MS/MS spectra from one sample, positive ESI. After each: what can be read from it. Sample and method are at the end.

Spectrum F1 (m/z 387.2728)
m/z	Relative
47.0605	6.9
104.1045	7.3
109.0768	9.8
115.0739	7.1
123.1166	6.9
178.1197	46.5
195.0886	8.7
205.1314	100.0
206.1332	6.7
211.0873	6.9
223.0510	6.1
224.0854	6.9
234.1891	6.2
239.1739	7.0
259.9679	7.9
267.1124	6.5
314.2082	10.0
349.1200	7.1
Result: Composition C20H36N4NaO2+; not identified further. This scan alone may not settle the call. tR 4.0 min.
Annotated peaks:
- 109.0768: C6H9N2+
- 123.1166: C9H15+
- 178.1197: C9H17NNaO+
- 205.1314: C10H18N2NaO+ (loss of C10H18N2O)
- 314.2082: C18H29NNaO2+ (loss of C2H7N3)

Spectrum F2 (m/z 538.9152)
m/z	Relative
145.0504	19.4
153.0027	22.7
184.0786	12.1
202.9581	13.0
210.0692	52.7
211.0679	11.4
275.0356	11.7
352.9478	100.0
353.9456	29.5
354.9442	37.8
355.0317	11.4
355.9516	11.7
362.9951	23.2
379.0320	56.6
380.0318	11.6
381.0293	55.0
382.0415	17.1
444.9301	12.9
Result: Best ion formula, uncertain: C21H17Br2O5S+. tR 5.0 min.
Annotated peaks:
- 145.0504: C6H9O4+
- 352.9478: C14H10BrO4S+ (loss of C7H7BrO)
- 354.9442: C17H8BrO2S+ (loss of C4H9BrO3)
- 355.0317: C19H16BrO2+ (loss of C2HBrO3S)
- 379.0320: C21H16BrO2+ (loss of HBrO3S)
Possible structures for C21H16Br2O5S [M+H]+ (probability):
- Bromocresol purple, Cc1cc(C2(c3cc(C)c(O)c(Br)c3)OS(=O)(=O)c3ccccc32)cc(Br)c1O, p=0.38
- other, p=0.62

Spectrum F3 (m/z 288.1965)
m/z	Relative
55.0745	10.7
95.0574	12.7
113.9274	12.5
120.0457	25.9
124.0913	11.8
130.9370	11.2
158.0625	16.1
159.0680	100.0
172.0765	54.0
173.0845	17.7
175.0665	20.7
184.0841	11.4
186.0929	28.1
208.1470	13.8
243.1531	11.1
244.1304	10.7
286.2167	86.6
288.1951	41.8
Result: Composition C18H26NO2+; not identified further. tR 6.5 min.

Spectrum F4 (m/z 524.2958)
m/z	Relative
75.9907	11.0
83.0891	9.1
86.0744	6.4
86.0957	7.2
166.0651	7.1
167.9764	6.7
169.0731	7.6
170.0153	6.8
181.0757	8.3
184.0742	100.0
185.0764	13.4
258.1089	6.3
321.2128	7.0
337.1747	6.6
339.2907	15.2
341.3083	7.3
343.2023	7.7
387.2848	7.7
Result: Probably LPS 18:1, C24H46NO9P, as [M+H]+. This scan alone may not settle the call. tR 6.8 min.
Annotated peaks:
- 86.0957: C5H12N+
- 166.0651: C12H8N+
- 258.1089: C8H21NO6P+
- 337.1747: C15H30O6P+ (loss of C9H17NO3)
- 339.2907: C21H39O3+ (loss of C3H8NO6P)
- 343.2023: C18H32O4P+ (loss of C6H15NO5)

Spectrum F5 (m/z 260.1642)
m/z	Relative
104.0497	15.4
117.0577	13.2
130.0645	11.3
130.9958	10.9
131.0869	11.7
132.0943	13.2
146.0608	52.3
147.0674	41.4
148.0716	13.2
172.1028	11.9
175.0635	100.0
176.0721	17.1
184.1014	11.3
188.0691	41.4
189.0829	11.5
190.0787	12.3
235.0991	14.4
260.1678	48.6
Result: Likely 2-heptyl-3-hydroxy-4(1H)-Quinolone, CCCCCCCc1nc2ccccc2c(O)c1O or a close isomer (C16H21NO2, [M+H]+). tR 7.0 min.
Annotated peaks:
- 104.0497: C7H6N+ (loss of C9H16O2)
- 130.0645: C9H8N+ (loss of C7H14O2)
- 131.0869: C10H11+ (loss of C6H11NO2)
- 146.0608: C9H8NO+ (loss of C7H14O)
- 176.0721: C10H10NO2+ (loss of C6H12)
- 188.0691: C11H10NO2+ (loss of C5H12)
Possible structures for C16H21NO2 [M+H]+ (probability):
- 2-heptyl-3-hydroxy-4(1H)-Quinolone, CCCCCCCc1nc2ccccc2c(O)c1O, p=0.43
- other, p=0.57

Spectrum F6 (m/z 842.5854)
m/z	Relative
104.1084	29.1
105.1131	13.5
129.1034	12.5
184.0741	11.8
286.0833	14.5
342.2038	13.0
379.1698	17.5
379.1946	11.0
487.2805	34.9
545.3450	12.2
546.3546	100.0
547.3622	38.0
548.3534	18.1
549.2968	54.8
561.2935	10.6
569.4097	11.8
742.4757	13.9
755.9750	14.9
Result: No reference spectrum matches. Formula: undetermined. Fragments with one fitting formula: 129.1034 C6H13N2O+, 104.1084 C5H14NO+. Commonly read as 104.1084 (choline), though other structures fit. tR 7.4 min.

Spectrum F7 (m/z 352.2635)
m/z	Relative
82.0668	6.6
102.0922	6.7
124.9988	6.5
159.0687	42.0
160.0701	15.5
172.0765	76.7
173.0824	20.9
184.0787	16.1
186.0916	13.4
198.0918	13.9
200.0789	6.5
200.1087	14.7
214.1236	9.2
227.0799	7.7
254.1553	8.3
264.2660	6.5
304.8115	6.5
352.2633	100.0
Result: [M+H]+ of C24H33NO; a weak lead is 2-pentadeca-6,9-dienyl-1H-quinolin-4-one, CCCCCC=CCC=CCCCCCc1cc(=O)c2ccccc2[nH]1 or something close to it. tR 7.5 min.
Annotated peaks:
- 102.0922: C5H12NO+
- 172.0765: C11H10NO+ (loss of C13H24)
- 186.0916: C12H12NO+ (loss of C12H22)
- 198.0918: C13H12NO+ (loss of C11H22)
- 200.1087: C13H14NO+ (loss of C11H20)
- 214.1236: C14H16NO+ (loss of C10H18)
- 254.1553: C17H20NO+ (loss of C7H14)
- 352.2633: precursor
Possible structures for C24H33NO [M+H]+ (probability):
- 2-pentadeca-6,9-dienyl-1H-quinolin-4-one, CCCCCC=CCC=CCCCCCc1cc(=O)c2ccccc2[nH]1, p=0.51
- other, p=0.49

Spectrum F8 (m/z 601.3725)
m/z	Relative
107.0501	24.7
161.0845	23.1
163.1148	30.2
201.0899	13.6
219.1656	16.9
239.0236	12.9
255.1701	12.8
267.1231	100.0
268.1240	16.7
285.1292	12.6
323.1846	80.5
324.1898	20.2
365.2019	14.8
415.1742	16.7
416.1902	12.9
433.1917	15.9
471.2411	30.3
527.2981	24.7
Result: Likely formula C35H52O8 ([M+H]+, ion C35H53O8+). This scan alone may not settle the call. tR 8.5 min.
Annotated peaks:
- 107.0501: C7H7O+
- 201.0899: C13H13O2+
- 267.1231: C14H19O5+
- 285.1292: C21H17O+
- 323.1846: C18H27O5+
- 415.1742: C23H27O7+ (loss of C12H26O)
- 471.2411: C27H35O7+ (loss of C8H18O)
- 527.2981: C31H43O7+ (loss of C4H10O)

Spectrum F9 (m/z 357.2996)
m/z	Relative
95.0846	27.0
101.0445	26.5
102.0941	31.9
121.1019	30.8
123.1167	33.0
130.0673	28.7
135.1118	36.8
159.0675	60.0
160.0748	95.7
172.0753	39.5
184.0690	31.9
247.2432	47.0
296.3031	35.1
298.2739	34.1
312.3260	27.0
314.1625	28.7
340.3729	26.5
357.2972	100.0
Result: Best ion formula, uncertain: C21H41O4+. tR 8.7 min.

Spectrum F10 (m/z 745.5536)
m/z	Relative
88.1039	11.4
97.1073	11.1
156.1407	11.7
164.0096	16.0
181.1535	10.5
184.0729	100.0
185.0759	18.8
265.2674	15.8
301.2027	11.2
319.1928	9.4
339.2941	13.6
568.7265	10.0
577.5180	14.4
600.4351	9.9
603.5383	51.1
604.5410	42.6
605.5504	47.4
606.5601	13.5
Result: Best ion formula, uncertain: C40H78N2O8P+. This scan alone may not settle the call. tR 8.8 min.
Annotated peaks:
- 164.0096: C4H7NO4P+
- 184.0729: C5H15NO4P+
- 604.5410: C35H75NO4P+ (loss of C5H3NO4)

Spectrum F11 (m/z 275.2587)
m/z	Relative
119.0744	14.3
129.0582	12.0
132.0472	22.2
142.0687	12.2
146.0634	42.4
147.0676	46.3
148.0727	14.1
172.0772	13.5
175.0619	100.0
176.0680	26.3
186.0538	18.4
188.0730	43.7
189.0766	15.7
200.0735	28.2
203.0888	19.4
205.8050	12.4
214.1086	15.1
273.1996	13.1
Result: Best ion formula, uncertain: C16H35O3+. Another ion of the same compound would help confirm this. Much of the strong signal is not assigned to this ion. tR 9.0 min.

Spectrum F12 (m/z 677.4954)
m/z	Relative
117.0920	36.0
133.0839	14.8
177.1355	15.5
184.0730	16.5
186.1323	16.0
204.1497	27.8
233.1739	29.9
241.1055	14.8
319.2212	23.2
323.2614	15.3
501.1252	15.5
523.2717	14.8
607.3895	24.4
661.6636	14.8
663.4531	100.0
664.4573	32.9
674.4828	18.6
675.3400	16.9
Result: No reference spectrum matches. Formula: undetermined. Fragments with one fitting formula: 117.0920 C6H13O2+. tR 9.1 min.

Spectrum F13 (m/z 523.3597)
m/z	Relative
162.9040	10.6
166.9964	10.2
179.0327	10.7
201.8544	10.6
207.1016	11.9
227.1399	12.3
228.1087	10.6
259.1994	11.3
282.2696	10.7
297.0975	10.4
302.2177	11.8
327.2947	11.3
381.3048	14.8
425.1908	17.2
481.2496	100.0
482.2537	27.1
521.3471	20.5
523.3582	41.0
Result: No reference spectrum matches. Formula: undetermined. tR 9.1 min.

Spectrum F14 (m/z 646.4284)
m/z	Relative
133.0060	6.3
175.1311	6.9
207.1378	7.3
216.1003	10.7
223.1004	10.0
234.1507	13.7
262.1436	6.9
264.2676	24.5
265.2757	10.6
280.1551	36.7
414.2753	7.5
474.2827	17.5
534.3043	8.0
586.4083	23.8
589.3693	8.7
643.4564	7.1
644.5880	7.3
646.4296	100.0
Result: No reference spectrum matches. Formula: undetermined. Losses from the precursor: C2H4O2 to 586.4083. tR 9.6 min.

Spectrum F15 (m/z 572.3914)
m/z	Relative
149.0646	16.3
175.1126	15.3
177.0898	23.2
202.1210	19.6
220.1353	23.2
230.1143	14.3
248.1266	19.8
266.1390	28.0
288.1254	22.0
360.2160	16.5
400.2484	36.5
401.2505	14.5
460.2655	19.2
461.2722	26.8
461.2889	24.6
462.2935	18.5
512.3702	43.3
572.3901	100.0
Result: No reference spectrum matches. Formula: undetermined. Losses from the precursor: C2H4O2 to 512.3702. tR 9.9 min.

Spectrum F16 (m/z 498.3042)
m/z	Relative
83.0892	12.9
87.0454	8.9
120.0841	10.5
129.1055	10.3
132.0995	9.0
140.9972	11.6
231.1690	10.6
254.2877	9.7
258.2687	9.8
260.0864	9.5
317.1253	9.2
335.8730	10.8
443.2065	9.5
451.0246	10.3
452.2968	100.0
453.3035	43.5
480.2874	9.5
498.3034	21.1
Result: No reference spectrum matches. Formula: undetermined. Losses from the precursor: CH2O2 to 452.2968. Fragments with one fitting formula: 87.0454 C4H7O2+. tR 10.0 min.

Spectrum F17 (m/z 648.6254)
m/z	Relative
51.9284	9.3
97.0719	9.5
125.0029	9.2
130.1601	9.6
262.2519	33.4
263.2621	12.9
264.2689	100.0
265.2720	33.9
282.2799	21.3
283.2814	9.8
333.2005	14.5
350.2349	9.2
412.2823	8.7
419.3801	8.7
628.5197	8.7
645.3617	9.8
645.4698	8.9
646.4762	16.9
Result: Probably Cer 42:2;O2, C42H81NO3, as [M+H]+. tR 10.3 min.
Annotated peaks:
- 130.1601: C8H20N+
- 262.2519: C18H32N+
- 264.2689: C18H34N+
- 282.2799: C18H36NO+

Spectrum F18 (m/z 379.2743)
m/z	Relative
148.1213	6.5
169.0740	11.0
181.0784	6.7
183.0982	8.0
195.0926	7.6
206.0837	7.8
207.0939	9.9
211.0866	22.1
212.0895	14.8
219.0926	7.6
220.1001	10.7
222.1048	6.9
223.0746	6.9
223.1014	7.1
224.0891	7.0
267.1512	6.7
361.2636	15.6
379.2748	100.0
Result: Best ion formula, uncertain: C25H35N2O+. tR 10.4 min.
Annotated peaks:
- 195.0926: C13H11N2+ (loss of C12H24O)
- 211.0866: C13H11N2O+ (loss of C12H24)
- 267.1512: C17H19N2O+ (loss of C8H16)
- 361.2636: C25H33N2+ (loss of H2O)
- 379.2748: precursor

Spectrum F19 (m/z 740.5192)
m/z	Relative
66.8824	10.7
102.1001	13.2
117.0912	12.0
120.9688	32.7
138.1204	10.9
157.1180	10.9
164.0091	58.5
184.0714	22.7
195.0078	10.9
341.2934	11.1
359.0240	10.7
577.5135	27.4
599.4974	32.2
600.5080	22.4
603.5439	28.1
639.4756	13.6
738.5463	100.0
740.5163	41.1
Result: Best ion formula, uncertain: C39H76NNaO8P+. This scan alone may not settle the call. tR 10.6 min.
Annotated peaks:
- 117.0912: C6H13O2+
- 120.9688: C2H2O4P+
- 164.0091: C2H8NNaO4P+
- 599.4974: C37H68NaO4+ (loss of C2H8NO4P)
- 740.5163: precursor

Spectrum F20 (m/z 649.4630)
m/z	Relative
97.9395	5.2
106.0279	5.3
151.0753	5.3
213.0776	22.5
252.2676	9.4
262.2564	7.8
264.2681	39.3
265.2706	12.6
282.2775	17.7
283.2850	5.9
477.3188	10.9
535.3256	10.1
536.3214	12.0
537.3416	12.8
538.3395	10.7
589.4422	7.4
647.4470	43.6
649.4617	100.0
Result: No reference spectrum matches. Formula: undetermined. Losses from the precursor: C2H4O2 to 589.4422. tR 11.1 min.

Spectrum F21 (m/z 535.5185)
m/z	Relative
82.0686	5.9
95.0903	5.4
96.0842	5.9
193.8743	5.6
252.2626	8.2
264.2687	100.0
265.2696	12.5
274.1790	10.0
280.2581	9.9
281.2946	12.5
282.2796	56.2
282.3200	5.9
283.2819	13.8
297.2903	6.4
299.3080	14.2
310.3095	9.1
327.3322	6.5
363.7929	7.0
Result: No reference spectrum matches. Candidate ion formulas, none certain: C34H67N2O2+ (score 0.28, explains 49%). tR 11.1 min.

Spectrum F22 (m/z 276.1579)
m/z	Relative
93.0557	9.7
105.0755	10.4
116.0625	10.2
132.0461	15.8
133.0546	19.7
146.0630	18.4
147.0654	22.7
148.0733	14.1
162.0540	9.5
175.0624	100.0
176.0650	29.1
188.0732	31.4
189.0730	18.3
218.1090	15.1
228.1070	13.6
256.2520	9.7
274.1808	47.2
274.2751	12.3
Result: Best ion formula, uncertain: C16H22NO3+. Much of the strong signal is not assigned to this ion. tR 11.7 min.

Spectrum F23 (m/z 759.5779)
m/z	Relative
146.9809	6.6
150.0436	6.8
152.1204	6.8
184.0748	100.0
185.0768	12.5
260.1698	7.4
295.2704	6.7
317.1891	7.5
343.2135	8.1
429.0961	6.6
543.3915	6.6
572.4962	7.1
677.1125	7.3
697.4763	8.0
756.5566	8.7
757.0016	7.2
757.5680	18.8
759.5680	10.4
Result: A weak lead: SM 40:6;O2, C45H81N2O6P, [M+H-H2O]+. tR 12.3 min.
Annotated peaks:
- 343.2135: C17H32N2O3P+
- 543.3915: C29H56N2O5P+

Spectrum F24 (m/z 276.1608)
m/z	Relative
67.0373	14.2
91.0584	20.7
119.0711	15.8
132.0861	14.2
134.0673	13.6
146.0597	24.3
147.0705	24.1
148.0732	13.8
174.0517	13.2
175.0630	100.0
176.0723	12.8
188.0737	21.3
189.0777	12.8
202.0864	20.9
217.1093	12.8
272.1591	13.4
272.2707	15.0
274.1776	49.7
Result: Likely formula C16H21NO3 ([M+H]+, ion C16H22NO3+). Much of the strong signal is not assigned to this ion. tR 12.5 min.

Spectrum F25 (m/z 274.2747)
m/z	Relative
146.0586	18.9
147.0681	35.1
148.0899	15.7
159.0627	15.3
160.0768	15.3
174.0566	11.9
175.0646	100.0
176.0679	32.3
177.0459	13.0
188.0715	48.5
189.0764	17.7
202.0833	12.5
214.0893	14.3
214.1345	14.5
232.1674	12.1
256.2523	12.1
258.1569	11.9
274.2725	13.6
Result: Best ion formula, uncertain: C16H36NO2+. Much of the strong signal is not assigned to this ion. tR 12.8 min.

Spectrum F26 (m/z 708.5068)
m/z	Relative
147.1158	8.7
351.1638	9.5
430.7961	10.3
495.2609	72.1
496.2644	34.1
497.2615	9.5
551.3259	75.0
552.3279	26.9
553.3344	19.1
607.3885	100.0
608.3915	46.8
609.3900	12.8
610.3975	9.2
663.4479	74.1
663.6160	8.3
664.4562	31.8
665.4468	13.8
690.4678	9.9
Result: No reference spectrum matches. Candidate ion formulas, none certain: C40H70NO9+ (score 0.18, explains 88%). Losses from the precursor: C2H7N to 663.4479. tR 12.9 min.

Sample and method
Organism listed for the study: Homo sapiens
Instrument: maXis
Preparation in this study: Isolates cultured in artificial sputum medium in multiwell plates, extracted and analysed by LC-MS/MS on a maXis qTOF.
Medium: artificial sputum medium
Material: culture
Study: CF Strains ASM Media
